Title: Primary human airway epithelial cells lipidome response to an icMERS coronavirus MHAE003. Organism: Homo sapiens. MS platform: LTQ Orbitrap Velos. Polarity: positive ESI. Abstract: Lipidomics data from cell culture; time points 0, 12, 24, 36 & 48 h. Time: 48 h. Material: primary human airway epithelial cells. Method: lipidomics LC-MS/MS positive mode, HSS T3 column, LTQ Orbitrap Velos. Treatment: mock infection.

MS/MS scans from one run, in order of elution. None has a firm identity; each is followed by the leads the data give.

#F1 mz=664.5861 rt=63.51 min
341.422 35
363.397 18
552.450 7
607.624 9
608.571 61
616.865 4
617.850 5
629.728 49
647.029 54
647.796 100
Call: Tentative composition C41H78NO5+. This scan alone may not settle the call.

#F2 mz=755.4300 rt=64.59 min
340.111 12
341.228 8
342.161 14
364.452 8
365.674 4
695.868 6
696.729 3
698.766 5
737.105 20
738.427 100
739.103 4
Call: Not annotated.

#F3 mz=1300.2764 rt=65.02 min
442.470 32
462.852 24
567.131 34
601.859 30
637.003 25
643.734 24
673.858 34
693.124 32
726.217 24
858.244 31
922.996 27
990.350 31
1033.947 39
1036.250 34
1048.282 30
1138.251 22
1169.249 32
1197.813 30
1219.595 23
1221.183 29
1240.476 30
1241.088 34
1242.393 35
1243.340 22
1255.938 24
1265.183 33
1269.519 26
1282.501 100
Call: Tentative composition C84H167N2O6+. This ion alone may not settle the call. Much of the strong signal is not assigned to this ion.

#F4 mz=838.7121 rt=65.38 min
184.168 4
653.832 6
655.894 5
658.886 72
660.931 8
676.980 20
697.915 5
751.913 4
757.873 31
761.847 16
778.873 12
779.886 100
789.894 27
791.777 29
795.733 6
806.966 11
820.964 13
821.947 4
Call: Composition C50H96NO8+; not identified further. This scan alone may not settle the call. Much of the strong signal is not assigned to this ion.

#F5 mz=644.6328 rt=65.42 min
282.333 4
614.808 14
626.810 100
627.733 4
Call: Composition C43H82NO2+; not identified further. This scan alone may not settle the call. Much of the strong signal is not assigned to this ion.

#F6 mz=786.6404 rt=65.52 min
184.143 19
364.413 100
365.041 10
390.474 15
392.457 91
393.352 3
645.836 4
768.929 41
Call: Composition C45H89NO7P+; not identified further. This scan alone may not settle the call. Much of the strong signal is not assigned to this ion.

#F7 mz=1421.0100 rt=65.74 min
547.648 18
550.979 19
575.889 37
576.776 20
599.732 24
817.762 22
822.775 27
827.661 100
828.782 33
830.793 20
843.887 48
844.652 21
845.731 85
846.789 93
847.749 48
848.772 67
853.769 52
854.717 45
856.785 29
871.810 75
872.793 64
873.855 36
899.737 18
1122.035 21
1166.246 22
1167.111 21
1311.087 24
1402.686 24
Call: Tentative composition C77H148NO17P2+. This ion alone may not settle the call. Much of the strong signal is not assigned to this ion.

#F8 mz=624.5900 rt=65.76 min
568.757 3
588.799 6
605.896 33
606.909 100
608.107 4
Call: Tentative composition C39H78NO4+.

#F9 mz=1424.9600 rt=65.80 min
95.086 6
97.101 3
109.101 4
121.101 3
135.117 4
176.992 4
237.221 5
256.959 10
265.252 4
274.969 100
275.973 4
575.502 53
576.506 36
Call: Tentative composition C77H142NaO17P2+. What was isolated is the M+1 isotope of that ion. Estimated probability 0.70.

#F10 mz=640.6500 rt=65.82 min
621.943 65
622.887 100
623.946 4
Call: Tentative composition C41H84NO3+. What was isolated is the M+2 isotope of that ion.

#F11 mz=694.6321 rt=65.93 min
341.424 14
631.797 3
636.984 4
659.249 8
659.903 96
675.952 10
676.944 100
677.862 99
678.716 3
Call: Tentative composition C43H84NO5+. This scan alone may not settle the call. Much of the strong signal is not assigned to this ion.

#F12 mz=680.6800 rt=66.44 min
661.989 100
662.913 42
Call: Tentative composition C44H88NO3+. What was isolated is the M+2 isotope of that ion.

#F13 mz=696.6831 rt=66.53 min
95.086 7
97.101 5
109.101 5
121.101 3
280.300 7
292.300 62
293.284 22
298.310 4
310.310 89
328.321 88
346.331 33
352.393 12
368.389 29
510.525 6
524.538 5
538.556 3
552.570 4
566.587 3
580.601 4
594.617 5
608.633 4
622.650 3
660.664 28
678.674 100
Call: A weak lead: Cer 44:0;O3, C44H89NO4, [M+H]+. Estimated probability 0.61.
Peak assignments: 95.086 C7H11+ | 97.101 C7H13+ | 109.101 C8H13+ | 280.300 C19H38N+ | 292.300 C20H38N+ | 293.284 C20H37O+ | 298.310 C19H40NO+ | 310.310 C20H40NO+ | 328.321 C20H42NO2+ | 346.331 C20H44NO3+ | 352.393 C24H50N+ | 368.389 C24H50NO+ | 510.525 C33H68NO2+ | 524.538 C34H70NO2+ | 594.617 C39H80NO2+ | 660.664 C44H86NO2+ (loss of 2 H2O) | 678.674 C44H88NO3+ (loss of H2O)

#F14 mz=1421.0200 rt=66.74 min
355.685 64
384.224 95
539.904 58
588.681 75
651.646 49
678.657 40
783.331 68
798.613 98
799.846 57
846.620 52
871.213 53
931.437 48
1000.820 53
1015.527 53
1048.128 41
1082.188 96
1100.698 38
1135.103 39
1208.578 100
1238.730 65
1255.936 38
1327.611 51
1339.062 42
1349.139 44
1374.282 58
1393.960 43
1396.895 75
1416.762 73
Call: Tentative composition C77H148NO17P2+. This ion alone may not settle the call. Much of the strong signal is not assigned to this ion.

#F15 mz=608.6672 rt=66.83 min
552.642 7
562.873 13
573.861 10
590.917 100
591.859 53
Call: Tentative composition C41H86NO+. This scan alone may not settle the call.

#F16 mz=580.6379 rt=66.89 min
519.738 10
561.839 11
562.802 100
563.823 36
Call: Tentative composition C39H82NO+.

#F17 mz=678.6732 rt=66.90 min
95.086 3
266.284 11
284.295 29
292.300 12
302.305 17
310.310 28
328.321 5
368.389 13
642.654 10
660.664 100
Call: A weak lead: Cer 44:1;O2, C44H87NO3, [M+H]+. Estimated probability 0.52.
Peak assignments: 266.284 C18H36N+ | 284.295 C18H38NO+ | 292.300 C20H38N+ | 302.305 C18H40NO2+ | 310.310 C20H40NO+ | 328.321 C20H42NO2+ | 368.389 C24H50NO+ | 642.654 C44H84NO+ (loss of 2 H2O) | 660.664 C44H86NO2+ (loss of H2O)

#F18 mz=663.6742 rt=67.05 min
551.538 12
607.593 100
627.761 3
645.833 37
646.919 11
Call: Tentative composition C43H87N2O2+. This ion alone may not settle the call. Much of the strong signal is not assigned to this ion.

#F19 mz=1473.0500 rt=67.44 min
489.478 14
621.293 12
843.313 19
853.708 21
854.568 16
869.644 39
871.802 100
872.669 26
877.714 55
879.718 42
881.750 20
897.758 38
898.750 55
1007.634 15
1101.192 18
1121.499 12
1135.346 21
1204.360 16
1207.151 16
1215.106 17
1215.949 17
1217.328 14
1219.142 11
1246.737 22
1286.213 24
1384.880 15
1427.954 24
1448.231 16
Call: Tentative composition C81H152NO17P2+. Much of the strong signal is not assigned to this ion.
